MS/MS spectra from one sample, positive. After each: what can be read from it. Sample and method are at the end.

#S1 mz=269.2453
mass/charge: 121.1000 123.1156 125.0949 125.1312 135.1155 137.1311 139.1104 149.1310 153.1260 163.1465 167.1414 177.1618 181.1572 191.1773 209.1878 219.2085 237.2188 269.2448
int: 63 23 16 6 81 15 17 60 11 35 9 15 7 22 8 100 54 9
annotation: [C9H13+] [C9H15+] [C8H13O+] [C9H17+] [C10H15+] [C10H17+] [C9H15O+] - [C10H17O+] - [C11H19O+] - [C12H21O+] [C14H23+] [C14H25O+] [C16H27+] [C16H29O+] [C17H33O2+ (precursor)]
Annotation?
A weak lead: FA 16:1 methyl ester, C17H32O2, [M+H]+. (p = 0.56). Elutes at 10.6 min.

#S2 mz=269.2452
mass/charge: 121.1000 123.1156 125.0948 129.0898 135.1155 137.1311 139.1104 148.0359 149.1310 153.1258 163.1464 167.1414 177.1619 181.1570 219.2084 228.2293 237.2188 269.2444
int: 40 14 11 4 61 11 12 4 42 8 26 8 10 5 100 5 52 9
annotation: [C9H13+] [C9H15+] [C8H13O+] - [C10H15+] [C10H17+] [C9H15O+] - - [C10H17O+] - [C11H19O+] - [C12H21O+] [C16H27+] - [C16H29O+] [C17H33O2+ (precursor)]
What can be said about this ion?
A weak lead: FA 16:1 methyl ester, C17H32O2, [M+H]+. (p = 0.57). Elutes at 10.7 min.

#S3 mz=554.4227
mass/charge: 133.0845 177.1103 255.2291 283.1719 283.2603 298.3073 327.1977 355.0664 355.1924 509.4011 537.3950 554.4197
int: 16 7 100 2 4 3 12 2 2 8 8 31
annotation: [C6H13O3+] [C8H17O4+] [C16H31O2+] - - - [C14H31O8+] - - [C27H57O8+] [C28H57O9+] [C28H60NO9+ (precursor)]
What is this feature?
[M+NH4]+ of C28H56O9; probably CCCCCCCCCCCCCC(=O)OCCOCCOCCOCCOCCOCCOCCO or a near isomer. Class: Fatty Acyls. (p = 0.71). Elutes at 10.7 min.
Candidates for C28H56O9 [M+NH4]+, with the chance of each: 0.71 CCCCCCCCCCCCCC(=O)OCCOCCOCCOCCOCCOCCOCCO; 0.29 none of these

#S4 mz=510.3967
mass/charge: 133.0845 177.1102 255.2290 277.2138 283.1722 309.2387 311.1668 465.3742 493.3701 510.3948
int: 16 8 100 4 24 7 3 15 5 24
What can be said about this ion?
Losses from the precursor: CH3NO to 465.3742. Fragments with one fitting formula: 133.0845 C6H13O3+. Elutes at 10.7 min.

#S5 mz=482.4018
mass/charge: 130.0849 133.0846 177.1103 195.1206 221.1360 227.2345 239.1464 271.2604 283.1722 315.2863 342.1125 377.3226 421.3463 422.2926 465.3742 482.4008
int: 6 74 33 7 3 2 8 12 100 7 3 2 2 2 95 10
annotation: - - - [C8H19O5+] - - [C10H23O6+] - [C12H27O7+] - - - - - [C25H53O7+] [C25H56NO7+ (precursor)]
Annotation?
C25H56NO7+; most likely C25H52O7 as [M+NH4]+. No structure assigned. Class: Organooxygen compounds. (p = 0.86). Elutes at 10.8 min.
Candidates for C25H52O7 [M+NH4]+, with the chance of each: 0.33 CCCCCCCCCCCCCOCCOCCOCCOCCOCCOCCO; 0.15 CC(C)CCCCCCCCCCOCCOCCOCCOCCOCCOCCO; 0.52 none of these

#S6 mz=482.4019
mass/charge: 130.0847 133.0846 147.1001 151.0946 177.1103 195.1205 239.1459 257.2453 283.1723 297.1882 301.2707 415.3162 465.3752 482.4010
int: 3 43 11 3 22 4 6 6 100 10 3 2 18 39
annotation: - - [C7H15O3+] - - [C8H19O5+] [C10H23O6+] [C16H33O2+] [C12H27O7+] [C13H29O7+] - - [C25H53O7+] [C25H56NO7+ (precursor)]
Annotation?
C25H56NO7+; most likely C25H52O7 as [M+NH4]+. No structure assigned. (p = 0.85). Elutes at 10.9 min.
Candidates for C25H52O7 [M+NH4]+, with the chance of each: 0.24 CCCCCCCCCCCCCOCCOCCOCCOCCOCCOCCO; 0.08 CCCCCCCCCCCC(C)OCCOCCOCCOCCOCCOCCO (in silico); 0.68 none of these

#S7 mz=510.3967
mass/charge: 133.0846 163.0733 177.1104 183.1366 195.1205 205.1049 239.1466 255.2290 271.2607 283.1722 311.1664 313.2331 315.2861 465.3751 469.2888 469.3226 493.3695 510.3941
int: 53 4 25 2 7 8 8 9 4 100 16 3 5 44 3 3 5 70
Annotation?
Losses from the precursor: CH3NO to 465.3751. Fragments with one fitting formula: 133.0846 C6H13O3+. Candidate ion formulas, none certain: C26H56NO8+ (score 0.45, explains 90%). Elutes at 11.0 min.

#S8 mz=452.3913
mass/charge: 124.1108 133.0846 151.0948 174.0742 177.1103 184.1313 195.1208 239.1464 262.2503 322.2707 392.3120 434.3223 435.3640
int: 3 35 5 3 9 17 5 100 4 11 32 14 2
annotation: - - [C6H15O4+] - - [C10H18NO2+] [C8H19O5+] [C10H23O6+] - - - - -
Identity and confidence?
C24H54NO6+; most likely C24H50O6 as [M+NH4]+. No structure assigned. Class: Organooxygen compounds. (p = 0.88). Elutes at 11.0 min.
Candidates for C24H50O6 [M+NH4]+, with the chance of each: 0.43 CCCCCCCCCCCCCCOCCOCCOCCOCCOCCO; 0.05 CCCCCCCCCCCCC(C)OCCOCCOCCOCCOCCO (in silico); 0.52 none of these

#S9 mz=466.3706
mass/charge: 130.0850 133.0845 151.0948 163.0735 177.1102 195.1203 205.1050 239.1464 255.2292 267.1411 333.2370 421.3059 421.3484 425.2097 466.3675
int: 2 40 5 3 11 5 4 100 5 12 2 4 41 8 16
annotation: - - [C6H15O4+] - - [C8H19O5+] - [C10H23O6+] [C16H31O2+] [C11H23O7+] - - [C23H49O6+] - [C24H52NO7+ (precursor)]
Identity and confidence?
C24H52NO7+; most likely C24H48O7 as [M+NH4]+. No structure assigned. (p = 0.71). Elutes at 11.0 min.

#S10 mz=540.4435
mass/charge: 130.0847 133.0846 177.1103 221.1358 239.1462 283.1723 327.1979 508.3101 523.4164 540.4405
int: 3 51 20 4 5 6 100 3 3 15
annotation: - - - - [C10H23O6+] [C12H27O7+] [C14H31O8+] - - [C28H62NO8+ (precursor)]
Identity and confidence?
C28H62NO8+; most likely C28H58O8 as [M+NH4]+. No structure assigned. (p = 0.82). Elutes at 11.0 min.
Candidates for C28H58O8 [M+NH4]+, with the chance of each: 0.51 CCCCCCCCCCCCCCOCCOCCOCCOCCOCCOCCOCCO; 0.03 CCCCCCCCCCCCC(C)OCCOCCOCCOCCOCCOCCOCCO (in silico); 0.46 none of these

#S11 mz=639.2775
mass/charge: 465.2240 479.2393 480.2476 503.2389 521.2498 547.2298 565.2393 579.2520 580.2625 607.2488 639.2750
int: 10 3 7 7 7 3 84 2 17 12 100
annotation: [C29H29N4O2+] - [C32H34NO3+] - [C32H33N4O3+] - [C33H33N4O5+] - - [C35H35N4O6+] [C36H39N4O7+ (precursor)]
What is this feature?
Ion formula probably C36H39N4O7+. (p = 0.61). Elutes at 11.1 min.

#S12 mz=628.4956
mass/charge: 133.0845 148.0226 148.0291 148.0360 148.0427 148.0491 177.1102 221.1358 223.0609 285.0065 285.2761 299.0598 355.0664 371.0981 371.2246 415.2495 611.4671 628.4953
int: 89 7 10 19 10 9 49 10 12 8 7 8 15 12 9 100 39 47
annotation: [C6H13O3+] - - - - - [C8H17O4+] [C10H21O5+] - - [C18H37O2+] - - - [C16H35O9+] [C18H39O10+] [C32H67O10+] [C32H70NO10+ (precursor)]
Best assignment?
C32H70NO10+; most likely C32H66O10 as [M+NH4]+. No structure assigned. A better scan would help confirm this. (p = 0.86). Elutes at 11.1 min.
Candidates for C32H66O10 [M+NH4]+, with the chance of each: 0.31 CCCCCCCCCCCCCCOCCOCCOCCOCCOCCOCCOCCOCCOCCO; 0.03 CCCCCCCCCCCCC(C)OCCOCCOCCOCCOCCOCCOCCOCCOCCO (in silico); 0.66 none of these

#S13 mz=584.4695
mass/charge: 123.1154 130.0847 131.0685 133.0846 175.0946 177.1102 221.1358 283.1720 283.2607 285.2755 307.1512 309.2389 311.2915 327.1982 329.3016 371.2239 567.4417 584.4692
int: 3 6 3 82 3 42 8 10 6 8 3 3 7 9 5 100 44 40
annotation: - - - [C6H13O3+] - [C8H17O4+] [C10H21O5+] [C12H27O7+] [C18H35O2+] [C18H37O2+] - - [C20H39O2+] [C14H31O8+] - [C16H35O9+] [C30H63O9+] [C30H66NO9+ (precursor)]
What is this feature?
C30H66NO9+; most likely C30H62O9 as [M+NH4]+. No structure assigned. (p = 0.78). Elutes at 11.1 min.
Candidates for C30H62O9 [M+NH4]+, with the chance of each: 0.43 CCCCCCCCCCCCCCOCCOCCOCCOCCOCCOCCOCCOCCO; 0.05 CCCCCCCCCCCCC(C)OCCOCCOCCOCCOCCOCCOCCOCCO (in silico); 0.52 none of these

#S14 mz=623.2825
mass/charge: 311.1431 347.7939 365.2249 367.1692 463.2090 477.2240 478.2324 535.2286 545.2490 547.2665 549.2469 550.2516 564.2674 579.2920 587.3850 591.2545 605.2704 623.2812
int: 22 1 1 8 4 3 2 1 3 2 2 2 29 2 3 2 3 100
annotation: - - - [C17H25N3O6+•] [C29H27N4O2+] [C30H29N4O2+] [C32H32NO3+] - [C34H33N4O3+] - - - - [C35H39N4O4+] - [C35H35N4O5+] [C36H37N4O5+] [C36H39N4O6+ (precursor)]
Which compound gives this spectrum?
Ion formula probably C36H39N4O6+. (p = 0.52). Elutes at 11.6 min.

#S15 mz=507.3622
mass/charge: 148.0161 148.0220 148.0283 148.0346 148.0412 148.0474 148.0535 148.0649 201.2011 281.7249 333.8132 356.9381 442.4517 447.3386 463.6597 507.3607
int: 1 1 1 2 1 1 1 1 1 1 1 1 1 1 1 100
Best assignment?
Ion formula probably C28H52NaO6+. Another ion of the same compound would help confirm this. Elutes at 11.7 min.

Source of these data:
Listed for the study as a whole: Synechococcus, environmental samples
MS platform: Orbitrap Fusion
Preparation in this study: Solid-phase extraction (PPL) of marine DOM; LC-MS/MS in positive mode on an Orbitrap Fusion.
Method: positive mode MS2, Orbitrap Fusion
Material: algal extract diluted in marine DOM
Study: DOM Interlab-LCMS 2021 - lab20
Accession: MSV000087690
